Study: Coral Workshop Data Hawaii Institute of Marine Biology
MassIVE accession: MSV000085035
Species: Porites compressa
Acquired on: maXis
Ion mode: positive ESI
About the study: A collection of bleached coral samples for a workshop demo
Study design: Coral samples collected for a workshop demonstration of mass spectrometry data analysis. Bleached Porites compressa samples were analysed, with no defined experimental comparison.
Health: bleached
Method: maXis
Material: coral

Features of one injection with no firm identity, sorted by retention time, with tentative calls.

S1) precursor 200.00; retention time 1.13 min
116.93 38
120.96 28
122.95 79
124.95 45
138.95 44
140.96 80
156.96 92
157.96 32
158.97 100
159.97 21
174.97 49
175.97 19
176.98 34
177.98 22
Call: Likely inorganic or metal-containing ion.

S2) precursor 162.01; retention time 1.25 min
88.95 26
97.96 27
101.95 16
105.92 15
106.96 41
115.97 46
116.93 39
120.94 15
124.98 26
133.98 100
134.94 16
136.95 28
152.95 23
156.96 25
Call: Likely inorganic or metal-containing ion.

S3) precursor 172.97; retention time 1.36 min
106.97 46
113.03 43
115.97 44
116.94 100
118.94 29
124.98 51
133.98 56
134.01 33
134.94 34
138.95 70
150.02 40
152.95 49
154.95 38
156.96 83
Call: Likely inorganic or metal-containing ion.

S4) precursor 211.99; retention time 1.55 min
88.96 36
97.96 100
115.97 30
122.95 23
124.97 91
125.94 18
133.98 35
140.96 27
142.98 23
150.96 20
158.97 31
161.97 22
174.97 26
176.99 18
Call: Likely inorganic or metal-containing ion.

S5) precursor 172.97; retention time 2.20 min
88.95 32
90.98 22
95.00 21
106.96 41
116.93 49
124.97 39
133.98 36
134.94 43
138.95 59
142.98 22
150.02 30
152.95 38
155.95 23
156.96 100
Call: Likely inorganic or metal-containing ion.

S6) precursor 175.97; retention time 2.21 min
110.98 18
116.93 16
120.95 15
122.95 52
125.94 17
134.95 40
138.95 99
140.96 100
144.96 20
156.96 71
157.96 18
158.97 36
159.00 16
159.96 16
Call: Likely inorganic or metal-containing ion.

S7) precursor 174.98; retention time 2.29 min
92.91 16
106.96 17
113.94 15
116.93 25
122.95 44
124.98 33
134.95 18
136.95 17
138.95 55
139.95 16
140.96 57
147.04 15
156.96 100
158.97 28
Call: Likely inorganic or metal-containing ion.

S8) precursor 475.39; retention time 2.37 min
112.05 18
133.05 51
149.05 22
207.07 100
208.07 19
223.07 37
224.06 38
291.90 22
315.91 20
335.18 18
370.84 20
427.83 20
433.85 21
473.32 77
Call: Ion formula probably C29H51N2O3+.

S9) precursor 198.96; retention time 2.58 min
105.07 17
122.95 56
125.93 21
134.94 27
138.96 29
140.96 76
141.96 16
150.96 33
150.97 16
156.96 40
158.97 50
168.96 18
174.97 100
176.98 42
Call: Likely inorganic or metal-containing ion.

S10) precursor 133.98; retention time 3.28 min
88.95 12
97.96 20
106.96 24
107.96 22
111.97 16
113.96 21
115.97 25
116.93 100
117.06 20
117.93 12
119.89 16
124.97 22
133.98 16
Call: Likely inorganic or metal-containing ion.

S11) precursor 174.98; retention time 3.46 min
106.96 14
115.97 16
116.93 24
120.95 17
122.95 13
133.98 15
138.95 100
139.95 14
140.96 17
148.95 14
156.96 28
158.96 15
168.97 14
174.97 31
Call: Likely inorganic or metal-containing ion.

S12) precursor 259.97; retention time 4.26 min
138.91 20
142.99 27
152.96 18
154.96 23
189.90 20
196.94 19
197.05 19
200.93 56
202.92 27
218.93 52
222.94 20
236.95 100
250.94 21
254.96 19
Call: Likely inorganic or metal-containing ion.

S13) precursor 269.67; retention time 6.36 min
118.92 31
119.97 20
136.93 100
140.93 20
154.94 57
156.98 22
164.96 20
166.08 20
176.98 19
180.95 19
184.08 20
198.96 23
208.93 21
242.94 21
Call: Likely inorganic or metal-containing ion.

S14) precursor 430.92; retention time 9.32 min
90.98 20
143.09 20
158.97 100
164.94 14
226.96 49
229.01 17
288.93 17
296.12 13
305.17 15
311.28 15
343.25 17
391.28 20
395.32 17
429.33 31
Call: Likely inorganic or metal-containing ion. This scan alone may not settle the call.

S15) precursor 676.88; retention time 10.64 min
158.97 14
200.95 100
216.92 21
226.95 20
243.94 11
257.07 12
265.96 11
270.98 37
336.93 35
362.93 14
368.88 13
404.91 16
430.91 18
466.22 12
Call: Likely inorganic or metal-containing ion.

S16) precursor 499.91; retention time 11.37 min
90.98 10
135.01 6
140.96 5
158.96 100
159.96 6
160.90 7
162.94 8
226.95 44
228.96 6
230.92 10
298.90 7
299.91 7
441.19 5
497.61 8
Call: Likely inorganic or metal-containing ion.

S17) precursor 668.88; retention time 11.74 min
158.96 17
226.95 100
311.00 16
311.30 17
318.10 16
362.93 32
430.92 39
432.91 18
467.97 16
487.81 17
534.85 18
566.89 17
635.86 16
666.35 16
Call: Likely inorganic or metal-containing ion.

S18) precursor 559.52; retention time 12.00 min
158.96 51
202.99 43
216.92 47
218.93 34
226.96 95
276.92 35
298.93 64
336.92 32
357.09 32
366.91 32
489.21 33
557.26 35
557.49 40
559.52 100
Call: Likely inorganic or metal-containing ion.

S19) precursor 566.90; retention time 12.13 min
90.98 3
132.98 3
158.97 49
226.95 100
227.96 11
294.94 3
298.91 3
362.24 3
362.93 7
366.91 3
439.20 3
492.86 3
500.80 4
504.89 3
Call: Likely inorganic or metal-containing ion.

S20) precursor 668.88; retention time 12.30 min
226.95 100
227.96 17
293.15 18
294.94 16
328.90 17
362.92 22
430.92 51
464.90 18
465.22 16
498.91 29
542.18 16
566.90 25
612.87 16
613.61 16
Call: Likely inorganic or metal-containing ion.

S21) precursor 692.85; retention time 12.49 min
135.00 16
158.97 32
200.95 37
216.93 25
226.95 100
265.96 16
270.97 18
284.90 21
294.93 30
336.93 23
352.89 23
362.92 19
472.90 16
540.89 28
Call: Likely inorganic or metal-containing ion.

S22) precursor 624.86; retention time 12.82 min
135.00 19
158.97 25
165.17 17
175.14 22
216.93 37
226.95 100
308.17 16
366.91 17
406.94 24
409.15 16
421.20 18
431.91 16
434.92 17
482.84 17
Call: Likely inorganic or metal-containing ion.

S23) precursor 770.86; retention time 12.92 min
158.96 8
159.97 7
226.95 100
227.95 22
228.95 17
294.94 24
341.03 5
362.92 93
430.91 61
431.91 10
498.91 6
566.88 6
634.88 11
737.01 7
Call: Likely salt cluster ion: C11H7O18F6Na10+.

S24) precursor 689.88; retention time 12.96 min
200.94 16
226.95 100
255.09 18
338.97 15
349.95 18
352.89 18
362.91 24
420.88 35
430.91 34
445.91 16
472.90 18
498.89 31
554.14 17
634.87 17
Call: Likely inorganic or metal-containing ion.

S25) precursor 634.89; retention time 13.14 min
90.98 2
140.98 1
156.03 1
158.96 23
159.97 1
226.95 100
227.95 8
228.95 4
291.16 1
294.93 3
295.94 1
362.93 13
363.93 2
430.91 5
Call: Likely inorganic or metal-containing ion.

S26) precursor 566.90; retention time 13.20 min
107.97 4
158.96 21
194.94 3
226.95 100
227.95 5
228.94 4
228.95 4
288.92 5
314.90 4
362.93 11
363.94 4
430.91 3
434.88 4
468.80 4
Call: Likely inorganic or metal-containing ion.

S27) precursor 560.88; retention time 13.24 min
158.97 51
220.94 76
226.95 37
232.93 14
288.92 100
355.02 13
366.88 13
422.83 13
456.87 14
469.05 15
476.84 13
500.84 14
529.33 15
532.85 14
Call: Likely inorganic or metal-containing ion.

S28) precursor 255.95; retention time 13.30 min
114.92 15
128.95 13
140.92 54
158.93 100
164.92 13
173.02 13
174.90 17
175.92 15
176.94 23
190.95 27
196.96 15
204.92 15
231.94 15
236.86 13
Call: Likely inorganic or metal-containing ion.
